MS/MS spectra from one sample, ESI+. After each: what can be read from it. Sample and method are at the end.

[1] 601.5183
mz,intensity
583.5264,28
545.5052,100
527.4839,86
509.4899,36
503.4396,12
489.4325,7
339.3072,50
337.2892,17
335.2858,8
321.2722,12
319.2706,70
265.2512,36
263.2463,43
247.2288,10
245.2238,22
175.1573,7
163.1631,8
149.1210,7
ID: Ion formula probably C39H69O4+. Eluted at 22.6 min.

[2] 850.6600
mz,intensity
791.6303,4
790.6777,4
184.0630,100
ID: Ion formula probably C50H91NO7P+. What was isolated is the M+2 isotope of that ion. Eluted at 22.9 min.

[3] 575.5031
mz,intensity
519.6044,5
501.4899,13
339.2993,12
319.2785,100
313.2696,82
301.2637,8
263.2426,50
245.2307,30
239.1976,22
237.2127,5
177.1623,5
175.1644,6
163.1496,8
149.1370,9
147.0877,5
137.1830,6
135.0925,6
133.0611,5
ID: Ion formula probably C37H67O4+. Eluted at 22.5 min.

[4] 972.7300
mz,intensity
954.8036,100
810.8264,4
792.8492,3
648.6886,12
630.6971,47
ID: Ion formula probably C54H102NO13+. A better scan would help confirm this. Much of the strong signal is not assigned to this ion. Eluted at 23.1 min.

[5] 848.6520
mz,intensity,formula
789.6685,52,
788.6575,51,
562.4500,3,
526.3646,14,C29H53NO5P+
184.0650,100,
ID: Likely formula C50H90NO7P ([M+H]+, ion C50H91NO7P+). A better scan would help confirm this. (p = 0.75). Eluted at 22.8 min.

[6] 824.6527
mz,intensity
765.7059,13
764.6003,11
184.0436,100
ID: Ion formula probably C48H91NO7P+. (p = 0.61). Eluted at 23.1 min.

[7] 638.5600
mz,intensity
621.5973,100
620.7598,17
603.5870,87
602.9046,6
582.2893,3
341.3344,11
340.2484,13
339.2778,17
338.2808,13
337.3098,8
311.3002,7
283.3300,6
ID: Likely inorganic or metal-containing ion. A better scan would help confirm this. (p = 0.78). Eluted at 22.6 min.

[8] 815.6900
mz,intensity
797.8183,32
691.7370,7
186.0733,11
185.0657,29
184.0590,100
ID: Ion formula probably C47H94N2O6P+. What was isolated is the M+2 isotope of that ion. Eluted at 23.1 min.

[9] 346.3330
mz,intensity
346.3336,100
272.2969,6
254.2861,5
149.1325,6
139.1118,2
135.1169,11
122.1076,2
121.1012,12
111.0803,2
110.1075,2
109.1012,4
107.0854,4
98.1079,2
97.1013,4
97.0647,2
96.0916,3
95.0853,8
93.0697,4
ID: Fragments with one fitting formula: 139.1118 C9H15O+, 135.1169 C10H15+, 121.1012 C9H13+, 111.0803 C7H11O+, 109.1012 C8H13+, 107.0854 C8H11+, 97.1013 C7H13+, 97.0647 C6H9O+, 95.0853 C7H11+, 93.0697 C7H9+. Candidate ion formulas, none certain: C20H44NO3+, score 0.15. Eluted at 22.8 min.

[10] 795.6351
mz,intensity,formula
737.5659,5,
736.5626,34,C41H80NNaO6P+ (C3H9N lost)
613.5743,12,
612.5696,100,
572.5770,3,
146.9821,15,C2H5NaO4P+
ID: Likely formula C44H89N2O6P ([M+Na]+, ion C44H89N2NaO6P+). Likely class: Sphingolipids. (p = 0.78). Eluted at 22.8 min.

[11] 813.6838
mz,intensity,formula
795.7648,11,
783.4770,6,
754.6404,11,
753.6411,17,
184.0624,100,C11H8N2O+•
ID: Ion formula probably C47H94N2O6P+. A better scan would help confirm this. (p = 0.70). Eluted at 22.8 min.

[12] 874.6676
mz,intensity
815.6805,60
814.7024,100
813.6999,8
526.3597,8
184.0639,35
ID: Ion formula probably C52H93NO7P+. A better scan would help confirm this. Eluted at 23.0 min.

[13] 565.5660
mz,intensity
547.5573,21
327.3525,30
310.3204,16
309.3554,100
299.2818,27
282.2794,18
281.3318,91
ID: The ion is C36H73N2O2+. A better scan would help confirm this. Much of the strong signal is not assigned to this ion. Eluted at 22.9 min.

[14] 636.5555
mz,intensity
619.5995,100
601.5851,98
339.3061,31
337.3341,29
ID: Likely inorganic or metal-containing ion. (p = 0.80). Eluted at 22.5 min.

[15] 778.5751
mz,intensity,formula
760.5582,18,
734.5493,6,C43H77NO6P+ (C2H4O lost)
654.5831,4,C43H76NO3+
653.5634,5,C40H78O4P+
637.5837,3,
420.3260,9,C29H42NO+
392.2679,100,
387.2914,29,
ID: Ion formula probably C45H81NO7P+. (p = 0.80). Eluted at 22.5 min.

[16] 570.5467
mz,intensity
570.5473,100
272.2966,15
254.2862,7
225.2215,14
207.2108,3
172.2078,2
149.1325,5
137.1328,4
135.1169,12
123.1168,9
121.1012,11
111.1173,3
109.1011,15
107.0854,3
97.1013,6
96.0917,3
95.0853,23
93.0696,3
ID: Fragments with one fitting formula: 149.1325 C11H17+, 137.1328 C10H17+, 135.1169 C10H15+, 123.1168 C9H15+, 121.1012 C9H13+, 111.1173 C8H15+, 109.1011 C8H13+, 107.0854 C8H11+, 97.1013 C7H13+, 95.0853 C7H11+, 93.0696 C7H9+. Eluted at 22.8 min.

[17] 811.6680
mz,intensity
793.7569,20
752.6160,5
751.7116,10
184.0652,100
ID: A weak lead: SM 42:3;O2, C47H91N2O6P, [M+H]+. A better scan would help confirm this. (p = 0.63). Eluted at 22.6 min.

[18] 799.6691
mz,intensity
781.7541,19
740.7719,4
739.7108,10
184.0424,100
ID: Ion formula probably C46H92N2O6P+. A better scan would help confirm this. Eluted at 23.2 min.

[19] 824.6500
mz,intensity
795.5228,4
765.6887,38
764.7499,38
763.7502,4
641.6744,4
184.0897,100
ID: Ion formula probably C48H91NO7P+. A better scan would help confirm this. Eluted at 22.7 min.

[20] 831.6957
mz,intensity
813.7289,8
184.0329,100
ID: Ion formula probably C47H96N2O7P+. A better scan would help confirm this. Eluted at 22.6 min.

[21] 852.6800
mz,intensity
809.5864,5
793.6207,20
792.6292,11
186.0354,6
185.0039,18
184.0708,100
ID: The ion is C50H95NO7P+. A better scan would help confirm this. Eluted at 23.0 min.

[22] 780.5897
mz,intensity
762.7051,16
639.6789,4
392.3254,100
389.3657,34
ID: The ion is C45H83NO7P+. A better scan would help confirm this. Eluted at 22.9 min.

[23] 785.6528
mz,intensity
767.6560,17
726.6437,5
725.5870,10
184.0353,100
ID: Ion formula probably C45H90N2O6P+. Eluted at 22.6 min.

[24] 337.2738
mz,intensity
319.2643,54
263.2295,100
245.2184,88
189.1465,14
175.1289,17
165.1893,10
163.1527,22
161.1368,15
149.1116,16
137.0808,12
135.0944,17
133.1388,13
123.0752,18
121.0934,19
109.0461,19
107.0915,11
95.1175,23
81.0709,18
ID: Ion formula probably C21H37O3+. Eluted at 22.6 min.

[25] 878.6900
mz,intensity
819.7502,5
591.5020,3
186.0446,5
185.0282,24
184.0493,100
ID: Ion formula probably C52H95NO7P+. What was isolated is the M+2 isotope of that ion. (p = 0.63). Eluted at 23.2 min.

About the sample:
Instrument: LTQ Velos ETD
Run type: pooled QC
Method: LC-MS/MS lipidomics, positive mode
Project: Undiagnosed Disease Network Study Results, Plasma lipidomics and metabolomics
